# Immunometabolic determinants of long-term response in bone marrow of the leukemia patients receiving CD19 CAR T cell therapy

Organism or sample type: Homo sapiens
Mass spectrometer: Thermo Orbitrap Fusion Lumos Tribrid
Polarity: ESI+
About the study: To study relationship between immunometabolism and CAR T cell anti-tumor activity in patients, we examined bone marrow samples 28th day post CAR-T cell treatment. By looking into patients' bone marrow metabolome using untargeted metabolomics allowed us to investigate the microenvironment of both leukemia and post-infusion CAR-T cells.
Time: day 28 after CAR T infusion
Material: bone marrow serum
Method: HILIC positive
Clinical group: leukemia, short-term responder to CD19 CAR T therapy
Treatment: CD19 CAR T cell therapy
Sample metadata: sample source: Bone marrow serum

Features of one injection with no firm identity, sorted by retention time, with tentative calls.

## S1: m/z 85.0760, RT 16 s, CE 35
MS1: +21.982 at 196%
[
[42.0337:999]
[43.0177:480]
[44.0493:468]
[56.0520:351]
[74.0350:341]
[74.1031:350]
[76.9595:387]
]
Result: Composition C4H9N2+; not identified further. This scan alone may not settle the call. Much of the strong signal is not assigned to this ion.

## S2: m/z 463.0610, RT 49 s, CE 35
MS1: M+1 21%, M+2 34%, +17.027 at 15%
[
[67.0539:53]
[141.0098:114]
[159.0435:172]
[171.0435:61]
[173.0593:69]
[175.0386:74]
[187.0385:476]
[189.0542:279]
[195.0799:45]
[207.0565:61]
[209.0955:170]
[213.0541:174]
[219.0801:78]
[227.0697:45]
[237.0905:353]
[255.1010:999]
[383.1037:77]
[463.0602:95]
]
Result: Small ions: 67.0539 C5H7+. Formula candidates: C22H20ClO7S+ (100% of fragment height).

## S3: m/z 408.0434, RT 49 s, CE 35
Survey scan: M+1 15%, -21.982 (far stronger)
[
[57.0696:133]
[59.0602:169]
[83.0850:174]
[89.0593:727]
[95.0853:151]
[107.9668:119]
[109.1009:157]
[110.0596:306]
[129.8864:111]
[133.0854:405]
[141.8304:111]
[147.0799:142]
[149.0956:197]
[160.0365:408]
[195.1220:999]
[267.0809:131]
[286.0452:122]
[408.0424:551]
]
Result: C15H13F2N3NaO5S+; most likely C15H13F2N3O5S as [M+Na]+. No structure assigned. Likely class: Benzimidazoles. Another ion of the same compound would help confirm this. Confidence 0.89.
Peak assignments: 57.0696 C4H9+; 59.0602 C2H7N2+; 83.0850 C6H11+; 89.0593 C4H9O2+; 95.0853 C7H11+; 110.0596 C6H8NO+; 147.0799 C10H11O+; 149.0956 C10H13O+; 408.0424 C15H13F2N3NaO5S+ precursor

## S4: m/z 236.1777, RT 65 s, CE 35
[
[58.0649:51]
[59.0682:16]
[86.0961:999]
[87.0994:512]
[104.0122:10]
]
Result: Small ions: 86.0961 C5H12N+, 58.0649 C3H8N+. Possible markers: 86.0961 (leucine or isoleucine immonium). The spectrum may be mixed.

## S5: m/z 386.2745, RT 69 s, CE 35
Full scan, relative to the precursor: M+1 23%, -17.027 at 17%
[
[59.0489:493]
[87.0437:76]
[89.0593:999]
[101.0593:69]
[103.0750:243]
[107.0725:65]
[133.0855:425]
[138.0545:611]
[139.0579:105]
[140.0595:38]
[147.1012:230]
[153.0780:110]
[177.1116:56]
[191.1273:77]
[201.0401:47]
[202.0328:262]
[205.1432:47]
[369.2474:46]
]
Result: Composition C17H40NO8+; not identified further. Likely class: Organooxygen compounds. This scan alone may not settle the call. Confidence 0.98.
Peak assignments: 59.0489 C3H7O+; 87.0437 C4H7O2+; 89.0593 C4H9O2+; 101.0593 C5H9O2+; 103.0750 C5H11O2+; 133.0855 C6H13O3+; 147.1012 C7H15O3+; 153.0780 C8H11NO2+•; 177.1116 C8H17O4+; 191.1273 C9H19O4+; 205.1432 C10H21O4+; 369.2474 C17H37O8+

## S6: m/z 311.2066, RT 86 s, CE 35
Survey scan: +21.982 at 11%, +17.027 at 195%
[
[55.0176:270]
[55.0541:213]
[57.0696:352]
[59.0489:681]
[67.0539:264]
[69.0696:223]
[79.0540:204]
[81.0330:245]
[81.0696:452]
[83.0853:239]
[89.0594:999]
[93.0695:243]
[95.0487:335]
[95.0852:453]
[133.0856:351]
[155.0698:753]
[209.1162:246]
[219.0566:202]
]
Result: C14H31O7+; most likely C14H30O7 as [M+H]+. No structure assigned. Likely class: Organooxygen compounds. Confidence 0.76.
Possible structures for C14H30O7 [M+H]+ (probability): COCCOCCOCCOCCOCCOCCOC, p=0.11; OCCOCCOCCCOCCCOCCOCCO, p=0.04; not listed, p=0.85
Peak assignments: 55.0176 C3H3O+; 55.0541 C4H7+; 57.0696 C4H9+; 59.0489 C3H7O+; 67.0539 C5H7+; 69.0696 C5H9+; 79.0540 C6H7+; 81.0330 C5H5O+; 81.0696 C6H9+; 83.0853 C6H11+; 89.0594 C4H9O2+; 93.0695 C7H9+; 95.0487 C6H7O+; 95.0852 C7H11+; 133.0856 C6H13O3+; 155.0698 C8H11O3+; 209.1162 C12H17O3+

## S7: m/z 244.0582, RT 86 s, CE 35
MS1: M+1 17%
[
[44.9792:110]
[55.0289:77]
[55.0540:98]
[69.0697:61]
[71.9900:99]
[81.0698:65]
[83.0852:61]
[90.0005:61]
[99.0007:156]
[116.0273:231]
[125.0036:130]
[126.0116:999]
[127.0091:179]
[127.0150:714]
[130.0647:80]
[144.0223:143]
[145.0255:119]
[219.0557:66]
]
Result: [M+H]+ of C8H10N4O3S; best candidate, uncertain: CON=C(C(=O)NCC=O)c1csc(N)n1. Likely class: Azoles. What was isolated is the M+1 isotope of that ion. Confidence 0.56.

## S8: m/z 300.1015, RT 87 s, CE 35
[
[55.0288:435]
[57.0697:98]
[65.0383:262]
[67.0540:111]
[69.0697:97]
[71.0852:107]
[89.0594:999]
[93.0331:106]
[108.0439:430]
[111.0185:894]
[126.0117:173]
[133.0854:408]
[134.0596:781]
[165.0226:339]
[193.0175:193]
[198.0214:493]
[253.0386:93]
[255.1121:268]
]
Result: Ion formula probably C12H18N3O4S+. Likely class: Benzene and substituted derivatives. Confidence 0.84. The spectrum may be mixed.
Possible structures for C12H17N3O4S [M+H]+ (probability): Imipenem, CC(O)C1C(=O)N2C(C(=O)O)=C(SCCNC=N)CC12, p=0.07; N-[4-(propan-2-ylcarbamoylsulfamoyl)phenyl]acetamide, CC(=O)Nc1ccc(S(=O)(=O)NC(=O)NC(C)C)cc1, p=0.03; not listed, p=0.90
Peak assignments: 55.0288 C2H3N2+; 57.0697 C4H9+; 65.0383 C5H5+; 67.0540 C5H7+; 69.0697 C5H9+; 71.0852 C5H11+; 89.0594 C4H9O2+; 93.0331 C6H5O+; 108.0439 C6H6NO+; 111.0185 C4H3N2O2+; 126.0117 C4H4N3S+; 133.0854 C6H13O3+; 134.0596 C8H8NO+; 198.0214 C8H8NO3S+

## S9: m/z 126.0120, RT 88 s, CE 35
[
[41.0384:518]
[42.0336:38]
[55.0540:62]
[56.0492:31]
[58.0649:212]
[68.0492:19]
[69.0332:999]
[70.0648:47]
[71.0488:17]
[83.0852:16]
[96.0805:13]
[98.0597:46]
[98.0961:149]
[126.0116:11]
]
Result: Composition C4H4N3S+; not identified further. Possibly formed in the source. The spectrum may be mixed.

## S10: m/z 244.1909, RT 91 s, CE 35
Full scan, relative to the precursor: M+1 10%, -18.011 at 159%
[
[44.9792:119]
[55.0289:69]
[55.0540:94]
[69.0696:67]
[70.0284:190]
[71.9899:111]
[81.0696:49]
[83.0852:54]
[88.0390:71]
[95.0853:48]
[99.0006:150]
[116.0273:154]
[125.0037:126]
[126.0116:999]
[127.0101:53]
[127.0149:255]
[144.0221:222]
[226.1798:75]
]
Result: Ion formula probably C13H26NO3+. Much of the strong signal is not assigned to this ion.

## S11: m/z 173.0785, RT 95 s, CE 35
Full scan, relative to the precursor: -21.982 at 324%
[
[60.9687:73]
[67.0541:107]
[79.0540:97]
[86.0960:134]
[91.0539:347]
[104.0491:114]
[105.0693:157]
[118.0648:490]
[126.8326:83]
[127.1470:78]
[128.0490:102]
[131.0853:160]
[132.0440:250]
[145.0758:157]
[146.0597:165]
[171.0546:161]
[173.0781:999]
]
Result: Small ions: 104.0491 C7H6N+.

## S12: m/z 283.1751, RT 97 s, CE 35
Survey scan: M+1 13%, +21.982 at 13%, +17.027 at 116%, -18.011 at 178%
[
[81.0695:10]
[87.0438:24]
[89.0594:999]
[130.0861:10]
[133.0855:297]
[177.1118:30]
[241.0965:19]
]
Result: [M+H]+ of C12H26O7; probably Hexaethylene glycol, OCCOCCOCCOCCOCCOCCO or a near isomer. Likely class: Organooxygen compounds. Confidence 0.81.
Possible structures for C12H26O7 [M+H]+ (probability): Hexaethylene glycol, OCCOCCOCCOCCOCCOCCO, p=0.41; not listed, p=0.59
Peak assignments: 89.0594 C4H9O2+; 133.0855 C6H13O3+

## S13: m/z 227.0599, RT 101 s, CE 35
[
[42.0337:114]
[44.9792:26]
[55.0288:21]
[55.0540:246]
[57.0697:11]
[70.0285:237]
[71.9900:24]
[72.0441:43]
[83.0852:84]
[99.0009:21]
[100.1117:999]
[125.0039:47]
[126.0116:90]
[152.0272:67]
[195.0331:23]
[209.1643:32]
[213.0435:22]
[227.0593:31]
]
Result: Composition C8H11N4O2S+; not identified further. Another ion of the same compound would help confirm this. Much of the strong signal is not assigned to this ion. The spectrum may be mixed.

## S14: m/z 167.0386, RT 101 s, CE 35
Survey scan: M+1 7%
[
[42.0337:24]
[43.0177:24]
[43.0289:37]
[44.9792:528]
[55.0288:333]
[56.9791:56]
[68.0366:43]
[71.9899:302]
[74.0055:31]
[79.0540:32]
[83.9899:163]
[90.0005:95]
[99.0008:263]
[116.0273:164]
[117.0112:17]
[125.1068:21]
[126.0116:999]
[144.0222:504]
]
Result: Ion formula probably C6H7N4S+. Confidence 0.89.
Peak assignments: 44.9792 CHS+; 55.0288 C2H3N2+; 56.9791 C2HS+; 71.9899 C2H2NS+; 83.9899 C3H2NS+; 99.0008 C3H3N2S+; 126.0116 C4H4N3S+

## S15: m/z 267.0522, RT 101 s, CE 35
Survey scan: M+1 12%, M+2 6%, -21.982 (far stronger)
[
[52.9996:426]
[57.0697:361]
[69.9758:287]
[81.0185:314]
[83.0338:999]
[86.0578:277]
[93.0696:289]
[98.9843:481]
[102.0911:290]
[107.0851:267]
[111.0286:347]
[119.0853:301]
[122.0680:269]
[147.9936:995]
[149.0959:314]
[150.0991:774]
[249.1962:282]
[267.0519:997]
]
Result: [M+Na]+ of C8H12N4O3S; best candidate, uncertain: CON=C(C(=O)NCCO)c1csc(N)n1. Another ion of the same compound would help confirm this. Confidence 0.51.
Peak assignments: 52.9996 CH2NaO+; 57.0697 C4H9+; 102.0911 C5H12NO+; 122.0680 C4H9N3Na+; 147.9936 C4H3N3NaS+; 267.0519 C8H12N4NaO3S+ precursor
